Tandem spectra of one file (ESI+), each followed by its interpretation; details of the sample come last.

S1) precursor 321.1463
195.066 3
196.073 1
251.066 1 C14H12NaO3+ (loss of C5H10)
252.076 2 C14H13NaO3+•
253.083 12 C14H14NaO3+ (loss of C5H8)
254.090 1
281.080 2
284.070 1
294.076 2
299.097 1
321.147 100 C19H22NaO3+ precursor
Interpretation: Ion formula probably C19H22NaO3+. RT 481 s.
Possible structures for C19H22O3 [M+Na]+ (probability): 7-(3-methylbut-1-enoxy)-8-(3-methylbut-1-enyl)chromen-2-one, CC(C)C=COc1ccc2ccc(=O)oc2c1C=CC(C)C (8%) | CC(C)=CCOc1ccc2c3c(c(=O)oc2c1C)CCCC3 (5%) | EiM07-19223, CC(C)=CCOc1cc2c3c(c(=O)oc2cc1C)CCCC3 (3%) | not listed (84%)

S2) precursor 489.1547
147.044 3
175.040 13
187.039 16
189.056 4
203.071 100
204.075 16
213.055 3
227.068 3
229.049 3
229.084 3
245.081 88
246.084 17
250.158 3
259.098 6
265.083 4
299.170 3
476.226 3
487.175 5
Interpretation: Ion formula probably C28H25O8+. A better scan would help confirm this. RT 477 s.

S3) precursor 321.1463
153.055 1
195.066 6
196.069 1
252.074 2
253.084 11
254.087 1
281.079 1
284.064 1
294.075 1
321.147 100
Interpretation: Ion formula probably C19H22NaO3+. RT 482 s.

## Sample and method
Source: Citrus sinensis
Mass spectrometer: maXis 4G
Study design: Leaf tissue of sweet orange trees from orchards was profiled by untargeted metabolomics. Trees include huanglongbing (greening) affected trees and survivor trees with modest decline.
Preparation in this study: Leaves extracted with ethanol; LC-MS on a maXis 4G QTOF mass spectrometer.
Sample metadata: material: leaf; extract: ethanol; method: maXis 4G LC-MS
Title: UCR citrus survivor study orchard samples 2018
